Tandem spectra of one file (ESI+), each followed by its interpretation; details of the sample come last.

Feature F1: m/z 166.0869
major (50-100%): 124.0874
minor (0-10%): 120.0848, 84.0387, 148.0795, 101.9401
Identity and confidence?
Ranked ion formulas (unconfirmed): C9H12NO2+ (score 0.73, explains 49%). The first would be C9H11NO2 as [M+H]+. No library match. RT = 488 s

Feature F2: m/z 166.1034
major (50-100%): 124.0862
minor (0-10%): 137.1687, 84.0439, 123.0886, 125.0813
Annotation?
Formula: undetermined. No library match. RT = 500 s

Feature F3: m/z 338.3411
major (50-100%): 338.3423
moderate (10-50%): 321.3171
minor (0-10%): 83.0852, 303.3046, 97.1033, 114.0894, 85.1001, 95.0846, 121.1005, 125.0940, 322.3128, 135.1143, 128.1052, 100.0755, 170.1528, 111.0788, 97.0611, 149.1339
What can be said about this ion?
Ion formula C22H44NO+; adduct and structure open. This scan alone may not settle the call. RT = 504 s

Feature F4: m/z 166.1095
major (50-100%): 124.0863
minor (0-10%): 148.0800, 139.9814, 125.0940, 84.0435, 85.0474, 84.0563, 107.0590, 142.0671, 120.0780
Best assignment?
Low-mass fragments fit 124.0863 C6H10N3+. Ranked ion formulas (unconfirmed): C7H12N5+ (score 0.44, explains 55%). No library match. RT = 504 s

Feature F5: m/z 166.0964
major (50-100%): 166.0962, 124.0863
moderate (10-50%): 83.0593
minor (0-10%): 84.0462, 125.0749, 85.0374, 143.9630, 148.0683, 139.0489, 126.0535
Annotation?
Precursor loses C2H2O to 124.0863. Low-mass fragments fit 124.0863 C6H10N3+. Ranked ion formulas (unconfirmed): C8H12N3O+ (score 0.10, explains 42%). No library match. RT = 511 s

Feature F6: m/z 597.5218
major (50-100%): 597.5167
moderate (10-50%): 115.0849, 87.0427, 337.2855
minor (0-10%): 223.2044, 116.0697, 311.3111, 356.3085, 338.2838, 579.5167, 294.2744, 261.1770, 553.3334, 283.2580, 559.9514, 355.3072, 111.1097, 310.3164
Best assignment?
Low-mass fragments fit 116.0697 C5H10NO2+. Formula: undetermined. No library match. RT = 511 s

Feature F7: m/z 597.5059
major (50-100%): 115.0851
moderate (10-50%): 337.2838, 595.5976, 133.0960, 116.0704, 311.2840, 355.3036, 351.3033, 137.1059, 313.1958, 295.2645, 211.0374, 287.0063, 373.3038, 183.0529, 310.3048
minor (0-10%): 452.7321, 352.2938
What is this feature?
Tentative composition C36H69O6+. This scan alone may not settle the call. RT = 522 s

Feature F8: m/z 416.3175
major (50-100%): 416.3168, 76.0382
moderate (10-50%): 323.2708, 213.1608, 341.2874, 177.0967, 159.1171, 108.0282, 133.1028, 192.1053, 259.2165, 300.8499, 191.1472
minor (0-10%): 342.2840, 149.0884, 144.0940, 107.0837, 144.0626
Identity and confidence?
Tentative composition C26H42NO3+. RT = 526 s

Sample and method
Instrument: maXis
Study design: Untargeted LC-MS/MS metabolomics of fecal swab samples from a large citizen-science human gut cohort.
Sample metadata: run type: blank
Project: AmericanGut3K dataset
Repository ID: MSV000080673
